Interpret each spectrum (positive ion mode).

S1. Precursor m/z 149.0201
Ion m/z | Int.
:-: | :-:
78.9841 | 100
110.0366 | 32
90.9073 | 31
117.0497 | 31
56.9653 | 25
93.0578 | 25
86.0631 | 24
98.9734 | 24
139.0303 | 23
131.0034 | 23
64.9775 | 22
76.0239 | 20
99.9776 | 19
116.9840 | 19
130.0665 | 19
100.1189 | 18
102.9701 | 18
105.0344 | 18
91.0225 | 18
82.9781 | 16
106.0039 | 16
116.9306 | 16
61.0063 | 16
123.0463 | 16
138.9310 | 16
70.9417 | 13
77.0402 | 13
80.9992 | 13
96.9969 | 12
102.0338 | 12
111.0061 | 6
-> Unassigned. tR 178 s.

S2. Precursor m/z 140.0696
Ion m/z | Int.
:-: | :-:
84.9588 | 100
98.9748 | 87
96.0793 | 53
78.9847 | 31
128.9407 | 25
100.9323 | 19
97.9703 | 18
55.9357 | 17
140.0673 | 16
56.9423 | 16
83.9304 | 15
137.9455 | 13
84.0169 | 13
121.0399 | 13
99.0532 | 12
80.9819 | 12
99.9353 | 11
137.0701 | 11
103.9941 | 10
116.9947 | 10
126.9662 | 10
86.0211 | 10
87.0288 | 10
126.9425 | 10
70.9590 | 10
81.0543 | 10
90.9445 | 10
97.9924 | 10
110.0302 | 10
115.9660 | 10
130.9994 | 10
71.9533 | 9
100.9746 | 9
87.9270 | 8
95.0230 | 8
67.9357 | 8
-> Losses from the precursor: CO2 to 96.0793. tR 179 s.

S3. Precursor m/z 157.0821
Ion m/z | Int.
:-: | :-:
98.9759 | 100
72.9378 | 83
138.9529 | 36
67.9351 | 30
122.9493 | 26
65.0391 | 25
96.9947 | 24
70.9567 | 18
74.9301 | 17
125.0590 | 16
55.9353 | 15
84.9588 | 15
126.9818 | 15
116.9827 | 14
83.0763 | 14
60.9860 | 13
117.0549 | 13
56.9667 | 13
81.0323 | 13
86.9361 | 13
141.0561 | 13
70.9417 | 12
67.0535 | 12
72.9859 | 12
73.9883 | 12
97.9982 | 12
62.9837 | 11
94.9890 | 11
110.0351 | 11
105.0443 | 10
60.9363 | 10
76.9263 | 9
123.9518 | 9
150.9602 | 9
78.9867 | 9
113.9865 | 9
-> No annotation. tR 184 s.

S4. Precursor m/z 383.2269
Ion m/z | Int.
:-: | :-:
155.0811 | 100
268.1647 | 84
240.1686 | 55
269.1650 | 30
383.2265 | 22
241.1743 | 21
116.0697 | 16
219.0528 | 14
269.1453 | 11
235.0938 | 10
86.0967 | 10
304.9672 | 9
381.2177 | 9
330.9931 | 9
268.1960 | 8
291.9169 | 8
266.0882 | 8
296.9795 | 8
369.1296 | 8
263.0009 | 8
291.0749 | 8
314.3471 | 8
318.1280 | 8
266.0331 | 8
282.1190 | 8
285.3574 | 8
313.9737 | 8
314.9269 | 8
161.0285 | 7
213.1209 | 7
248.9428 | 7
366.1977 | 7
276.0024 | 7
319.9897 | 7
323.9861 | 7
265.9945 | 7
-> Ion C18H31N4O5+, likely [M+H]+ of C18H30N4O5; structure open. Class: Polypeptides. This scan alone may not settle the call. (p = 0.93). tR 186 s.
Structure candidates for C18H30N4O5 [M+H]+, most likely first: 0.16 CCC(C)C(NC(=O)C1CCCN1C(=O)CN)C(=O)N1CCCC1C(=O)O; 0.07 CC(C)CC(NC(=O)C1CCCN1C(=O)CN)C(=O)N1CCCC1C(=O)O (in silico); 0.77 something else
Peak formulas, by exact mass: 383.2265 = C18H31N4O5+ (precursor); 269.1650 = C17H21N2O+; 268.1647 = C13H22N3O3+; 213.1209 = C5H17N4O5+; 155.0811 = C7H11N2O2+; 86.0967 = C5H12N+

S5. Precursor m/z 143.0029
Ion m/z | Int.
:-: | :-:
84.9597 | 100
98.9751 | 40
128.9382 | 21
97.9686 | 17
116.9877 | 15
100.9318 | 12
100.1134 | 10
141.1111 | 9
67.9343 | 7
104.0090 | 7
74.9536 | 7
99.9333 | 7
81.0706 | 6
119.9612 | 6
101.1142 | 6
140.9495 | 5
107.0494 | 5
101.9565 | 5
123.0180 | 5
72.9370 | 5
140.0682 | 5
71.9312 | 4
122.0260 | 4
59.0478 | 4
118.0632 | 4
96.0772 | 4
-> No annotation. tR 187 s.

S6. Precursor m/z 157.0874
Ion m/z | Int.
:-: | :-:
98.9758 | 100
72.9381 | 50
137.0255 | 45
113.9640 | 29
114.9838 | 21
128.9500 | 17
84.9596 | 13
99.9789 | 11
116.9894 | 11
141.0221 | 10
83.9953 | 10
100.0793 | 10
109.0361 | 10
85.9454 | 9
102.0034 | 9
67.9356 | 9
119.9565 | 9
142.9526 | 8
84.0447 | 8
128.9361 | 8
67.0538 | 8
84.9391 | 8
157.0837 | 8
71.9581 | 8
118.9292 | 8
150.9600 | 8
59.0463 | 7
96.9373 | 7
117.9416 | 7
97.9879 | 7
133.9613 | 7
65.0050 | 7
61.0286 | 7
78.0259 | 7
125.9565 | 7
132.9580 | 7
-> By mass alone: 67.0538 C5H7+, 61.0286 C2H5O2+. tR 187 s.

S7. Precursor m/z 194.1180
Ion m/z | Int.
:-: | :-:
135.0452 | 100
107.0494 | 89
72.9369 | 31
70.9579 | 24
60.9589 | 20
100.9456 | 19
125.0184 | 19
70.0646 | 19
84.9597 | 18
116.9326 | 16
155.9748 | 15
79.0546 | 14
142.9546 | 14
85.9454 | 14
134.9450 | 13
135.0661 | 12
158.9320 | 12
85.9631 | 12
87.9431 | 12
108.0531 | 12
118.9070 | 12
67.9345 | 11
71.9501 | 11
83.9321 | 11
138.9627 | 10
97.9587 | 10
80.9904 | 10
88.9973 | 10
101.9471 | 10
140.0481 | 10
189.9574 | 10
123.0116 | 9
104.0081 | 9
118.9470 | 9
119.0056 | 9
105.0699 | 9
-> Ion C11H16NO2+, likely [M+H]+ of C11H15NO2; structure open. Much of the strong signal is not assigned to this ion. tR 189 s.

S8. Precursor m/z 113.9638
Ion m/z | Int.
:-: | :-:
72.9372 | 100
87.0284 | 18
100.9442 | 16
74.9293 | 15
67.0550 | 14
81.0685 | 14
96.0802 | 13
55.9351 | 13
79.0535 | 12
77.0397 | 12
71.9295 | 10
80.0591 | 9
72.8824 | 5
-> Unknown. tR 190 s.

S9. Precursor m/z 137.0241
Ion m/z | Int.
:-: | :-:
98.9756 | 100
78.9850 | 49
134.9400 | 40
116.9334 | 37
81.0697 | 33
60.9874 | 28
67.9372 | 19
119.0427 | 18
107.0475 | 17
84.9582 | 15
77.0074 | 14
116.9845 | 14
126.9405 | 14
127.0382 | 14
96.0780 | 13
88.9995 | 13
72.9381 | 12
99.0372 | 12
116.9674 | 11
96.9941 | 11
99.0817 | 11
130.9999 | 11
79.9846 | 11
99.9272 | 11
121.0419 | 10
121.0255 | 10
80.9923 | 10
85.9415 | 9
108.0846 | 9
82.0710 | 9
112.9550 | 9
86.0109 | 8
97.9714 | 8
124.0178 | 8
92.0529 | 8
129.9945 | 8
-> No annotation. tR 190 s.

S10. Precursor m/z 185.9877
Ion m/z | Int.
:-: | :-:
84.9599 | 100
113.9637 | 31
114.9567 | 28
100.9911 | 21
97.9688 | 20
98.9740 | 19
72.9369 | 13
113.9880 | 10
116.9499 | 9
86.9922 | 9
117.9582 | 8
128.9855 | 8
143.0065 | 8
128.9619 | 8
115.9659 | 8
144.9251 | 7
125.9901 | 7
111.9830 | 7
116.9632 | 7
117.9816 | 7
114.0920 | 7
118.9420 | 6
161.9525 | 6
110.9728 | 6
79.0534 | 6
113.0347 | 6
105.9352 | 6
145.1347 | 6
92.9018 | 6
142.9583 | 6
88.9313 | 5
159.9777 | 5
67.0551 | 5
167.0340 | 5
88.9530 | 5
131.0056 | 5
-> Unknown. tR 191 s.

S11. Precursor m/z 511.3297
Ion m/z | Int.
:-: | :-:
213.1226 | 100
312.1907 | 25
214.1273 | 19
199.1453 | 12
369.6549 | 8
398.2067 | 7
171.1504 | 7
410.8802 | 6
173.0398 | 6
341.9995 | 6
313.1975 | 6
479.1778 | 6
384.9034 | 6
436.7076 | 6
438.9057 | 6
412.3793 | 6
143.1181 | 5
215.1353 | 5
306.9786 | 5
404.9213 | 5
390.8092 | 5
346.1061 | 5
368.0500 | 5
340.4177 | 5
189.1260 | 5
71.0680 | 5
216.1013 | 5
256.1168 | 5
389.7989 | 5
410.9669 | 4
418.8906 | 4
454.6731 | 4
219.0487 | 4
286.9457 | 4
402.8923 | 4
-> Ion formula probably C25H44N5O6+. What was isolated is the M+1 isotope of that ion. (p = 0.59). tR 191 s.

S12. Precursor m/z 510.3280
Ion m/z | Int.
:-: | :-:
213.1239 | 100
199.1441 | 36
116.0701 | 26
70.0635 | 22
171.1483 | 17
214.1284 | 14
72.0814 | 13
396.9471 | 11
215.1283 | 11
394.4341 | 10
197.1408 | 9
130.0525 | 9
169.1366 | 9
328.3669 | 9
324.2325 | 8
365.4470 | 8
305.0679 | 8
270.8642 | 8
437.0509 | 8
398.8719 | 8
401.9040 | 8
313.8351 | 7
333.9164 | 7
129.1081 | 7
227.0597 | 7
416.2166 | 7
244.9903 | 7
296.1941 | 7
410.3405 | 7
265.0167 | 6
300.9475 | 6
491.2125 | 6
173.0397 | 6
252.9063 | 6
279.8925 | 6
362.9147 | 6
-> Ion C25H44N5O6+, likely [M+H]+ of C25H43N5O6; structure open. (p = 0.75). tR 192 s.
Structure candidates for C25H43N5O6 [M+H]+, most likely first: 0.38 CC(C)C(N)C(=O)NC(C(=O)NC(C(=O)N1CCCC1C(=O)N1CCCC1C(=O)O)C(C)C)C(C)C; 0.06 CC(C)CC(N)C(=O)NC(C)C(=O)NC(CC(C)C)C(=O)N1CCCC1C(=O)N1CCCC1C(=O)O; 0.56 something else
Peak formulas, by exact mass: 410.3405 = C23H44N3O3+ (C2N2O3 lost); 324.2325 = C22H30NO+; 296.1941 = C10H26N5O5+; 213.1239 = C10H17N2O3+; 199.1441 = C10H19N2O2+; 197.1408 = C9H17N4O+; 116.0701 = C5H10NO2+; 72.0814 = C4H10N+

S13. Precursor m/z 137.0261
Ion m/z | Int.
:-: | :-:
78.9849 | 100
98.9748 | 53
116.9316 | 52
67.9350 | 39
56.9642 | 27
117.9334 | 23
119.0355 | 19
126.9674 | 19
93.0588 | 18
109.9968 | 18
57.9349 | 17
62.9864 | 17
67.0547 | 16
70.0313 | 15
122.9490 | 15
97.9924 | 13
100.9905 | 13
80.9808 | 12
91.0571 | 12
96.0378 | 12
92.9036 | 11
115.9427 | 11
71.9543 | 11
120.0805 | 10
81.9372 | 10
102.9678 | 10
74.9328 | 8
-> Not annotated. tR 192 s.

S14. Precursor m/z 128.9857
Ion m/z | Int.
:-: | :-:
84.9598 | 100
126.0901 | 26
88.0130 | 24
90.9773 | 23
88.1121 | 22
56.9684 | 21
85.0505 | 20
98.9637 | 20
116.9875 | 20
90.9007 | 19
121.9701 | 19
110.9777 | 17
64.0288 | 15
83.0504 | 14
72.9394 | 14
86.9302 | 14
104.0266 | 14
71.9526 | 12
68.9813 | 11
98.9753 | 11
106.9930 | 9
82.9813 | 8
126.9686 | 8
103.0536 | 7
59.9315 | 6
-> Losses from the precursor: CH2O to 98.9753. tR 194 s.

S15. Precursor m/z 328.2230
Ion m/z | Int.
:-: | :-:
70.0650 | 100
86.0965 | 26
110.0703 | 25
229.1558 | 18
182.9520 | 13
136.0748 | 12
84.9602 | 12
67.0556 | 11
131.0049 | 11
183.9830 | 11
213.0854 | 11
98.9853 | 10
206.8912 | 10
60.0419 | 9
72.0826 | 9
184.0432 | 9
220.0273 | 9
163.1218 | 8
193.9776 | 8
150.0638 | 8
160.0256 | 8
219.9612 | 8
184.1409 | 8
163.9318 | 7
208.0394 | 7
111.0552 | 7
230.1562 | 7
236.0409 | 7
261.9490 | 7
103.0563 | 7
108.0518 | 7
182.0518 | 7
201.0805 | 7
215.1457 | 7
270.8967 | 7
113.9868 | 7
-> Ion formula probably C16H30N3O4+. (p = 0.83). tR 199 s.
Structure candidates for C16H29N3O4 [M+H]+, most likely first: 0.08 Diprotin B, CC(C)CC(NC(=O)C1CCCN1C(=O)C(N)C(C)C)C(=O)O; 0.07 CCC(C)C(NC(=O)C1CCCN1C(=O)C(N)C(C)C)C(=O)O; 0.05 Ile-Pro-Val, CCC(C)C(N)C(=O)N1CCCC1C(=O)NC(C(=O)O)C(C)C; 0.80 something else
Peak formulas, by exact mass: 229.1558 = C11H21N2O3+ (C5H9NO lost); 111.0552 = C5H7N2O+; 86.0965 = C5H12N+; 70.0650 = C4H8N+

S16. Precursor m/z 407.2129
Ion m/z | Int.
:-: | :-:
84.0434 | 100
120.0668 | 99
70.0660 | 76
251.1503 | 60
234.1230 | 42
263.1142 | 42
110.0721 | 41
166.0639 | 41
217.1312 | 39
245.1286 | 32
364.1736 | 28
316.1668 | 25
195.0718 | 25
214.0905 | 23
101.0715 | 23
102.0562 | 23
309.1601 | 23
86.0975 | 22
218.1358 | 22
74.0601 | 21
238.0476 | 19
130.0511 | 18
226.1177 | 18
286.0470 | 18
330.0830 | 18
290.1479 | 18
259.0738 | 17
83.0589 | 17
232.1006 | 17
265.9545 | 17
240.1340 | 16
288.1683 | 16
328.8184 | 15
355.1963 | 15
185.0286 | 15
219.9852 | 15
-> By mass alone: 130.0511 C5H8NO3+, 120.0668 C4H10NO3+, 102.0562 C4H8NO2+, 101.0715 C4H9N2O+, 86.0975 C5H12N+, 74.0601 C3H8NO+, 70.0660 C4H8N+. Often a marker: 86.0975 (leucine or isoleucine immonium), 70.0660 (proline immonium); isomers are possible. tR 201 s.

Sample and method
Organism or sample type: Penicillium camemberti
MS platform: impact
Preparation in this study: Fungi grown alone on cheese curd agar; UPLC C18 gradient 10-100% acetonitrile over 12 min, held at 100% for 2 min; MS2 on qTOF (Bruker impact).
Strain: SAM3
Treatment: monoculture (no partner)
Medium: cheese curd agar
Project: Fungi IKproject pooledbiologicalreplicates MS2
MassIVE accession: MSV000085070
